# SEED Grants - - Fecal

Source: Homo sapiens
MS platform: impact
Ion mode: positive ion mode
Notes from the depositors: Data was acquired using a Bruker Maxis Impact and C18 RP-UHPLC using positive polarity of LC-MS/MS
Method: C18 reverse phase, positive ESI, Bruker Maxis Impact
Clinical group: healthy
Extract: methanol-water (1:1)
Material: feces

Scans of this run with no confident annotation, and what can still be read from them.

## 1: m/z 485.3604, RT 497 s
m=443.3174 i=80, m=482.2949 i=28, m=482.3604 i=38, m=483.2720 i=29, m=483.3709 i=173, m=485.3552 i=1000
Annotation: Ion formula C29H50NaO4+; adduct and structure open. Another ion of the same compound would help confirm this.

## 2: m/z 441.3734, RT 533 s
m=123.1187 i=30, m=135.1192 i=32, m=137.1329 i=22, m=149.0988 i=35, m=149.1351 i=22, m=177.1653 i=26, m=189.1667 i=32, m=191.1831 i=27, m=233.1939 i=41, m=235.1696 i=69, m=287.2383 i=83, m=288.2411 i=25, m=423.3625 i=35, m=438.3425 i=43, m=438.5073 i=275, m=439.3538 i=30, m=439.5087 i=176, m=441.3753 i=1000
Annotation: Ion formula C30H49O2+; adduct and structure open. A better scan would help confirm this.

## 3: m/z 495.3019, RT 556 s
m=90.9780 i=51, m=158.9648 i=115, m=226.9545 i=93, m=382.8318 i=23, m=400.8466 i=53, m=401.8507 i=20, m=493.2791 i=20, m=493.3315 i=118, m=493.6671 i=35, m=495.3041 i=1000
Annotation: Ion formula C29H45NaO3P+; adduct and structure open. Another ion of the same compound would help confirm this.

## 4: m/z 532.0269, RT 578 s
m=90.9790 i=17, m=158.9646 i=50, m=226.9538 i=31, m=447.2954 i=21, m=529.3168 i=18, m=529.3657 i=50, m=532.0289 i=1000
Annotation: Likely inorganic or metal-containing ion. A better scan would help confirm this. Estimated probability 0.73.

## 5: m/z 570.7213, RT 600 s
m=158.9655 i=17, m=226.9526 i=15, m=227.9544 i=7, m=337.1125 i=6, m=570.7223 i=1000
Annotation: Likely inorganic or metal-containing ion. A better scan would help confirm this. Estimated probability 0.77.

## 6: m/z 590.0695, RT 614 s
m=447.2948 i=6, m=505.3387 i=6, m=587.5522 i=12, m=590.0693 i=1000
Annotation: Likely inorganic or metal-containing ion. A better scan would help confirm this. Estimated probability 0.77.

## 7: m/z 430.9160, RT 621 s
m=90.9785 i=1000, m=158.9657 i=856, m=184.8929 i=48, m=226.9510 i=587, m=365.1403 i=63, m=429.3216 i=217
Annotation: Probably not a sample metabolite as such: salt cluster ion, C6H6O12Na7+. Estimated probability 0.84.

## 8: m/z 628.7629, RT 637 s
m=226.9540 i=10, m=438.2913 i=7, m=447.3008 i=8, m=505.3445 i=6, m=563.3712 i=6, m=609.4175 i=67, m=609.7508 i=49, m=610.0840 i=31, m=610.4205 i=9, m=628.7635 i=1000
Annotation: Likely inorganic or metal-containing ion. A better scan would help confirm this. Estimated probability 0.78.

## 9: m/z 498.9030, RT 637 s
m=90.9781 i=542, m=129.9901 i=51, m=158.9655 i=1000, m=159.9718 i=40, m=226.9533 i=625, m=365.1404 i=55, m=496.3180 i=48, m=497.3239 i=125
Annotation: Probably not a sample metabolite as such: salt cluster ion, C7H3O10F6Na6+. Estimated probability 0.96.

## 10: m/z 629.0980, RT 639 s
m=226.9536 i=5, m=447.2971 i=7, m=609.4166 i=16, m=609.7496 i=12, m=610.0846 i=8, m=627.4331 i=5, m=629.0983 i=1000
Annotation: Likely inorganic or metal-containing ion. A better scan would help confirm this. Estimated probability 0.67.

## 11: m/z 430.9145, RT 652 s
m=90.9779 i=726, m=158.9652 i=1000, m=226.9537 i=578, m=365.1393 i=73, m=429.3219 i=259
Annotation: Likely inorganic or metal-containing ion. Estimated probability 0.80.

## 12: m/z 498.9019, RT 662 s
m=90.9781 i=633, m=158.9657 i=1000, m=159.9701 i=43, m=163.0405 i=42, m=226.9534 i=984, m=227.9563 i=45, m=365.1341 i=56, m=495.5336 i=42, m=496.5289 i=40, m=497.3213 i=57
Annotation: Probably not a sample metabolite as such: salt cluster ion, C7H3O10F6Na6+. Estimated probability 0.96.

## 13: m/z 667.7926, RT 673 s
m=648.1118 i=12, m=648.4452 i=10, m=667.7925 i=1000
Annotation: Likely inorganic or metal-containing ion. A better scan would help confirm this. Estimated probability 0.73.

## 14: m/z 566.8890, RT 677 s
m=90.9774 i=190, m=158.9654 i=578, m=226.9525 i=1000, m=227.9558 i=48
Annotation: Likely inorganic or metal-containing ion. Estimated probability 0.80.

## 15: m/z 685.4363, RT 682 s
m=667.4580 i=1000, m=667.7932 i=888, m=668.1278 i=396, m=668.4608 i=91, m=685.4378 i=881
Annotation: Ion formula C42H63NaO4P+; adduct and structure open. Another ion of the same compound would help confirm this. Some main peaks are unassigned, so the spectrum may be mixed.

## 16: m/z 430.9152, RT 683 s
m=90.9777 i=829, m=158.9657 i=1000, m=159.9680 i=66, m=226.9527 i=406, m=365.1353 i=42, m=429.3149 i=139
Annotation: Likely inorganic or metal-containing ion. Estimated probability 0.80.

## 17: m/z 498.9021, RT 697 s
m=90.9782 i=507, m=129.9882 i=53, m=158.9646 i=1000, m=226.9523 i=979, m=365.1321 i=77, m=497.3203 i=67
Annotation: Probably not a sample metabolite as such: salt cluster ion, C7H3O10F6Na6+. Estimated probability 0.96.

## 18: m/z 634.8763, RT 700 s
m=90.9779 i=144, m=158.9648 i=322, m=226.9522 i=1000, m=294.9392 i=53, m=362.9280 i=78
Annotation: Likely inorganic or metal-containing ion. Estimated probability 0.80.

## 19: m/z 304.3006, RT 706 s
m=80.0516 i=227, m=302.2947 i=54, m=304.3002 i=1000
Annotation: Best ion formula, uncertain: C21H38N+. A better scan would help confirm this.

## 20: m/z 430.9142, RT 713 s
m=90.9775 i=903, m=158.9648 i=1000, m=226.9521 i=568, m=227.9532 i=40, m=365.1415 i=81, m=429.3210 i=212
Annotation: Likely inorganic or metal-containing ion. Estimated probability 0.80.

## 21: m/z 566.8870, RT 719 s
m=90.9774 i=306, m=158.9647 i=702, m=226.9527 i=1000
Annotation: Likely inorganic or metal-containing ion. Estimated probability 0.80.

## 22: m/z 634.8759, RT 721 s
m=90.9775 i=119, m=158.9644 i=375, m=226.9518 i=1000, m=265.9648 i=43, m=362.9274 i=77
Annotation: Likely inorganic or metal-containing ion. Estimated probability 0.80.

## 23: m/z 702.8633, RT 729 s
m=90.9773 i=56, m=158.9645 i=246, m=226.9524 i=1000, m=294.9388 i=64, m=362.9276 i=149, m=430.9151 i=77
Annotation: Probably not a sample metabolite as such: salt cluster ion, C7H14O21P2Na9+. Estimated probability 0.82.

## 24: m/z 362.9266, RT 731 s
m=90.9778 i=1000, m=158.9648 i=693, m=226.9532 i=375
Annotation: Probably not a sample metabolite as such: salt cluster ion, C5H5O10Na6+. Estimated probability 0.94.

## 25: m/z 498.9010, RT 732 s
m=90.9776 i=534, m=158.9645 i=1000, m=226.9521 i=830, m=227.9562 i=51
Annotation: Probably not a sample metabolite as such: salt cluster ion, C7H3O10F6Na6+. Estimated probability 0.96.
